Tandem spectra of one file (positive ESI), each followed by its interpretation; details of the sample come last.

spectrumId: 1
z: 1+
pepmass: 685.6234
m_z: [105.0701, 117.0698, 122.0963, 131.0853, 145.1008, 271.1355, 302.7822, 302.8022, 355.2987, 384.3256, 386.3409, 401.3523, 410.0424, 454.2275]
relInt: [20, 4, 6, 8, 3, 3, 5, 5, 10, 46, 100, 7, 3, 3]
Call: Ion formula probably C44H81N2O3+. Retention time: 1178 s. Energy setting: 30.

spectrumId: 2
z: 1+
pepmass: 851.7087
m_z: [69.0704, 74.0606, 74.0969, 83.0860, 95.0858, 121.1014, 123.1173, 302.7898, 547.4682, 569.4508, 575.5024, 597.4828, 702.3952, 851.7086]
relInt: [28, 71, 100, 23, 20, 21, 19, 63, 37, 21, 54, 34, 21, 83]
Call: Ion formula probably C53H96NaO6+. This ion alone may not settle the call. Retention time: 1179 s. Energy setting: 30.

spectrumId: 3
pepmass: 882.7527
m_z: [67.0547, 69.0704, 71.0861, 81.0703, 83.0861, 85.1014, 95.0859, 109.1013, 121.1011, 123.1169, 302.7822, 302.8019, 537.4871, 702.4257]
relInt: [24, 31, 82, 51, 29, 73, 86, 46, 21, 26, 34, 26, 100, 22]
assignment: ["C5H7+", "C5H9+", "C5H11+", "C6H9+", "C6H11+", "C6H13+", "C7H11+", "C8H13+", "C9H13+", "C9H15+", null, null, null, null]
Call: Ion formula probably C56H100NO6+. Likely class: Glycerolipids. (p = 0.74). Retention time: 1181 s. Energy setting: 30.

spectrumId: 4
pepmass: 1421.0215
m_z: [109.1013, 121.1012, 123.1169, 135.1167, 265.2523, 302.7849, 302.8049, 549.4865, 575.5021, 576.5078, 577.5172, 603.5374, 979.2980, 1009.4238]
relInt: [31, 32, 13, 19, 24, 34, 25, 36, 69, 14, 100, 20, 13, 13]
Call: The ion is C77H148NO17P2+. Much of the strong signal is not assigned to this ion. Retention time: 1182 s. Energy setting: 30.

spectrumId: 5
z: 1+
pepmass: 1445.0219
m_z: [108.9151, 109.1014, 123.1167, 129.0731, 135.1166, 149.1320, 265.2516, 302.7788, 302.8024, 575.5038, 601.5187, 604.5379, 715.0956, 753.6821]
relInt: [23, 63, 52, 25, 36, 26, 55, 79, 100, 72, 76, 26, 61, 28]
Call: Ion formula probably C79H148NO17P2+. This ion alone may not settle the call. Much of the strong signal is not assigned to this ion. Retention time: 1182 s. Energy setting: 30.

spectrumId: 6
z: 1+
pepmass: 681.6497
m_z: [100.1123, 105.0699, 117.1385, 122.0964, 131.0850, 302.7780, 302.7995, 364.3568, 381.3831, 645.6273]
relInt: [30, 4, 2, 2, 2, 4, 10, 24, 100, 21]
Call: The ion is C42H85N2O4+. Retention time: 1183 s. Energy setting: 30.

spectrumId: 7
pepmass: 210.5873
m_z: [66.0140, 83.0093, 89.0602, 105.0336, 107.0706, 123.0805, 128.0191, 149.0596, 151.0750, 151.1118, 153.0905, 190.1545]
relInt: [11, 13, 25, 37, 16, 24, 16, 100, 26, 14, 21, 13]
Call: Formula: undetermined. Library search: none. The spectrum may be mixed. Retention time: 1186 s. Energy setting: 30.

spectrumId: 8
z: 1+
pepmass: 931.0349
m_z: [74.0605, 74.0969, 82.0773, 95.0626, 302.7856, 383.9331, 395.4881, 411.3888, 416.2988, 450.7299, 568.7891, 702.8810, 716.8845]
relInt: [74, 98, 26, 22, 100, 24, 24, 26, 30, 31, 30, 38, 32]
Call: Formula: undetermined. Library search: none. Retention time: 1186 s. Energy setting: 30.

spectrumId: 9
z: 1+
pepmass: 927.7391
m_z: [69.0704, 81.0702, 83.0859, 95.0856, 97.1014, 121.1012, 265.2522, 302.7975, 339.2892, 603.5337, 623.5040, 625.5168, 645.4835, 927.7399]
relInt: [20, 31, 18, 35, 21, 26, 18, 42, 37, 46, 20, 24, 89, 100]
assignment: ["C5H9+", "C6H9+", "C6H11+", "C7H11+", "C7H13+", "C9H13+", "C18H33O+", null, "C21H39O3+", "C37H72NaO4+", null, "C39H70NaO4+", null, "precursor"]
Call: The ion is C59H100NaO6+. Likely class: Glycerolipids. This scan alone may not settle the call. (p = 0.91). Retention time: 1187 s. Energy setting: 30.

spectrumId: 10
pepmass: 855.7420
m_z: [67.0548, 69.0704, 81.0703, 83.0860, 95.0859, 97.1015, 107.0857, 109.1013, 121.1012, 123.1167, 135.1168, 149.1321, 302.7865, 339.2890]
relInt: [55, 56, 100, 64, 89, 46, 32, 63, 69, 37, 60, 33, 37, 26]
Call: Formula: undetermined. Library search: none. Retention time: 1187 s. Energy setting: 30.

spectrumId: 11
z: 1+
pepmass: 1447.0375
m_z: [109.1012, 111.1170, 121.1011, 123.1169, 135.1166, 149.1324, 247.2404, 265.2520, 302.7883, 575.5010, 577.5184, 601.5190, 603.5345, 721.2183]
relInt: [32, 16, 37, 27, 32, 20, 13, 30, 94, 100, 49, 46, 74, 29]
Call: The ion is C79H150NO17P2+. Much of the strong signal is not assigned to this ion. Retention time: 1188 s. Energy setting: 30.

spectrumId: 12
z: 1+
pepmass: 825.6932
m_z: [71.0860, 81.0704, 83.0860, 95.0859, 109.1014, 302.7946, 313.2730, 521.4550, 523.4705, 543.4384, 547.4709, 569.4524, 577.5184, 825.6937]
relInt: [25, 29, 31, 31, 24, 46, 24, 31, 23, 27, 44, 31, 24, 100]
assignment: ["C5H11+", "C6H9+", "C6H11+", "C7H11+", "C8H13+", null, null, "C31H62NaO4+", "C31H64NaO4+", "C33H60NaO4+", "C33H64NaO4+", null, "C35H70NaO4+", "precursor"]
Call: Ion formula probably C51H94NaO6+. Likely class: Glycerolipids. (p = 0.83). Retention time: 1190 s. Energy setting: 30.

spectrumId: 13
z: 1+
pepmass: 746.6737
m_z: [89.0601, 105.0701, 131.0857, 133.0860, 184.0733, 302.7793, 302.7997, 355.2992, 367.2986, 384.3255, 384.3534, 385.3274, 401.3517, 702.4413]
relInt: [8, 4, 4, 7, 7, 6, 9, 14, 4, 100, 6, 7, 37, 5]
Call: Formula: undetermined. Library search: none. Retention time: 1190 s. Energy setting: 30.

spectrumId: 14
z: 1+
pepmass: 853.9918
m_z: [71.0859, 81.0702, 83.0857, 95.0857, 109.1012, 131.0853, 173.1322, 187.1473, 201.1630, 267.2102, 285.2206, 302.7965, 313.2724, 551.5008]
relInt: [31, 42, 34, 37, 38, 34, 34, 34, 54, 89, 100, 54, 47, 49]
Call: Formula: undetermined. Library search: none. Retention time: 1191 s. Energy setting: 30.

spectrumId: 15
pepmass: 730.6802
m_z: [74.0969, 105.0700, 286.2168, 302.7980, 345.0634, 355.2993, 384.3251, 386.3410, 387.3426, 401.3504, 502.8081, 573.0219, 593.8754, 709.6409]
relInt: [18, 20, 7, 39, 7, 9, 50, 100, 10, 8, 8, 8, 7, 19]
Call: Formula: undetermined. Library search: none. Retention time: 1191 s. Energy setting: 30.

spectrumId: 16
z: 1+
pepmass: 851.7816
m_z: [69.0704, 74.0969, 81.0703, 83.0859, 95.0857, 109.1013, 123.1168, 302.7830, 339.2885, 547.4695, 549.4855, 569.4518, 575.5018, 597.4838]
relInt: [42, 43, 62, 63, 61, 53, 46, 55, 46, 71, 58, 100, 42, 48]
assignment: ["C5H9+", "C4H12N+", "C6H9+", "C6H11+", "C7H11+", "C8H13+", "C9H15+", null, null, "C30H63N2O6+", "C30H65N2O6+", null, "C32H67N2O6+", "C34H65N2O6+"]
Call: Ion formula probably C52H103N2O6+. This ion alone may not settle the call. (p = 0.86) The spectrum may be mixed. Retention time: 1191 s. Energy setting: 30.

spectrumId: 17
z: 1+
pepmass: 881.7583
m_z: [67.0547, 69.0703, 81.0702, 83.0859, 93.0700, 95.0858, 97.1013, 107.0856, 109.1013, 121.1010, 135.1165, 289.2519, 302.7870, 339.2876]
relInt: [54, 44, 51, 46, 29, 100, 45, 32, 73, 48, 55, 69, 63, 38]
assignment: ["C5H7+", "C5H9+", "C6H9+", "C6H11+", "C7H9+", "C7H11+", "C7H13+", "C8H11+", "C8H13+", "C9H13+", "C10H15+", null, null, null]
Call: Ion formula probably C57H101O6+. Retention time: 1192 s. Energy setting: 30.

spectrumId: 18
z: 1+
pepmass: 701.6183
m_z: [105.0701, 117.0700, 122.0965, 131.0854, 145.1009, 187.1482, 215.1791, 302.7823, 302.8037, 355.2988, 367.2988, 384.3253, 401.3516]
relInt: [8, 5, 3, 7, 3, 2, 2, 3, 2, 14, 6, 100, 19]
assignment: ["C8H9+", "C9H9+", null, "C10H11+", null, null, null, null, null, null, null, null, null]
Call: Ion formula probably C44H81N2O4+. Likely class: Fatty Acyls. (p = 0.67). Retention time: 1192 s. Energy setting: 30.
Candidates for C44H80N2O4 [M+H]+, with the chance of each: CCCCCCC(O)CCCCCCCCCCC(=O)NCc1cccc(CNC(=O)CCCCCCCCCCC(O)CCCCCC)c1, p=0.50; not listed, p=0.50

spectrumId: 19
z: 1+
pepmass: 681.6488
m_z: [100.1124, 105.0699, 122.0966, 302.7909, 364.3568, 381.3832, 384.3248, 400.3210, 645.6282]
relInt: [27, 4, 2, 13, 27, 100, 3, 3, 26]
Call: The ion is C42H85N2O4+. Retention time: 1193 s. Energy setting: 30.

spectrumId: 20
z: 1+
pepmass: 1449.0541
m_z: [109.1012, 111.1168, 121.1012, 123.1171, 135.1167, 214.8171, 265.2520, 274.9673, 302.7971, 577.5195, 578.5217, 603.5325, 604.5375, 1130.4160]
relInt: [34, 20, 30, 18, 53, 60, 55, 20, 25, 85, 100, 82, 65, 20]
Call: Ion formula probably C79H152NO17P2+. This ion alone may not settle the call. Much of the strong signal is not assigned to this ion. Retention time: 1193 s. Energy setting: 30.

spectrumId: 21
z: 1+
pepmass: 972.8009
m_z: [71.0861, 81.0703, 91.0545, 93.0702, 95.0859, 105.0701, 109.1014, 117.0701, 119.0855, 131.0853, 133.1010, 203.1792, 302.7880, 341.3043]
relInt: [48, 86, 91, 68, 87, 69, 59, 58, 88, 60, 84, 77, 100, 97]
assignment: ["C5H11+", "C6H9+", "C7H7+", "C7H9+", "C7H11+", "C8H9+", "C8H13+", "C9H9+", "C9H11+", "C10H11+", "C10H13+", "C15H23+", null, null]
Call: The ion is C63H106NO6+. Likely class: Glycerolipids. (p = 0.99). Retention time: 1194 s. Energy setting: 30.

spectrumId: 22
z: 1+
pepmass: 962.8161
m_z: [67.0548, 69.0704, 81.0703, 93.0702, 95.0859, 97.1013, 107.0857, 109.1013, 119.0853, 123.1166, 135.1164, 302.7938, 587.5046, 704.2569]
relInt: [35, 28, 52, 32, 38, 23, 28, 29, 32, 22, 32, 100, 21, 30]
assignment: ["C5H7+", "C5H9+", "C6H9+", "C7H9+", "C7H11+", "C7H13+", "C8H11+", "C8H13+", "C9H11+", "C9H15+", "C10H15+", null, "C38H67O4+", null]
Call: Ion formula probably C62H108NO6+. (p = 0.74). Retention time: 1194 s. Energy setting: 30.

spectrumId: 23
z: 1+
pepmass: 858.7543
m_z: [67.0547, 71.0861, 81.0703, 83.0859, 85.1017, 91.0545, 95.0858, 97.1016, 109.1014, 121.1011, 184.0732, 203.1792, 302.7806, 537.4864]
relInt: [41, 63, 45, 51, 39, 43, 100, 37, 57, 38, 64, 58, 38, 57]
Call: Formula: undetermined. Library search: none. Retention time: 1197 s. Energy setting: 30.

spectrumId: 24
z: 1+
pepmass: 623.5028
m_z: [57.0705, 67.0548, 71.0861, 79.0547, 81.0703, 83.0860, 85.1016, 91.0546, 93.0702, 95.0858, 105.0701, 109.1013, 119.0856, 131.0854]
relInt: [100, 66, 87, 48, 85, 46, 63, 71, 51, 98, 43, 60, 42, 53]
assignment: ["C4H9+", "C5H7+", "C5H11+", "C6H7+", "C6H9+", "C6H11+", "C6H13+", "C7H7+", "C7H9+", "C7H11+", "C8H9+", "C8H13+", "C9H11+", "C10H11+"]
Call: Ion formula probably C41H67O4+. Retention time: 1199 s. Energy setting: 30.

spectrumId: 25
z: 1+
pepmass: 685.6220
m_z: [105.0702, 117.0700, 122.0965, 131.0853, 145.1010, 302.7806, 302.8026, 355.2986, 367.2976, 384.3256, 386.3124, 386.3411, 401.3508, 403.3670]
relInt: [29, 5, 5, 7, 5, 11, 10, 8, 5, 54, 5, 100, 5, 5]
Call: Ion formula probably C44H81N2O3+. Retention time: 1199 s. Energy setting: 30.

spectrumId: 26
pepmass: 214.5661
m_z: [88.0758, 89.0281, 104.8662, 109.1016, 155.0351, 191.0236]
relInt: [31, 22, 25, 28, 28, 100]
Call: Formula: undetermined. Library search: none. Retention time: 1200 s. Energy setting: 30.

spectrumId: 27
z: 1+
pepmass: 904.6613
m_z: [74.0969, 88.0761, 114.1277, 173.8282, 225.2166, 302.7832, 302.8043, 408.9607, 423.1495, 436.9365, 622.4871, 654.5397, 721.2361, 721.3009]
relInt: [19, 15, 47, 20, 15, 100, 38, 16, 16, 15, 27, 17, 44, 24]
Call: Formula: undetermined. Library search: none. Retention time: 1201 s. Energy setting: 30.

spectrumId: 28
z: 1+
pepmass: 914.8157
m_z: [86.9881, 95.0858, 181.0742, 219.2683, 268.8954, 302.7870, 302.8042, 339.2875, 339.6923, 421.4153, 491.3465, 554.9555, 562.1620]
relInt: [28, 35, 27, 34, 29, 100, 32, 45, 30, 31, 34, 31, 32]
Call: Ion formula probably C58H108NO6+. Much of the strong signal is not assigned to this ion. The spectrum may be mixed. Retention time: 1201 s. Energy setting: 30.

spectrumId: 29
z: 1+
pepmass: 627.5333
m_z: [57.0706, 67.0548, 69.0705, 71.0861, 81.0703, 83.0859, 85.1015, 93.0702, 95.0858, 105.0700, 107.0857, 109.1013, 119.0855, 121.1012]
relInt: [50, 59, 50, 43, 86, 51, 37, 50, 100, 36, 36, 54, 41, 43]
assignment: ["C4H9+", "C5H7+", "C5H9+", "C5H11+", "C6H9+", "C6H11+", "C6H13+", "C7H9+", "C7H11+", "C8H9+", "C8H11+", "C8H13+", "C9H11+", "C9H13+"]
Call: Ion formula probably C41H71O4+. (p = 0.51). Retention time: 1203 s. Energy setting: 30.

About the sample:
MS platform: Thermo Q Exactive HF-X Orbitrap
This injection: run type: pooled QC; method: data-dependent MS2, positive mode; material: Hep3B Cells; chromatography: Reversed phase; Thermo Accucore C30 (150 x 2.1mm,2.6um)
Dataset: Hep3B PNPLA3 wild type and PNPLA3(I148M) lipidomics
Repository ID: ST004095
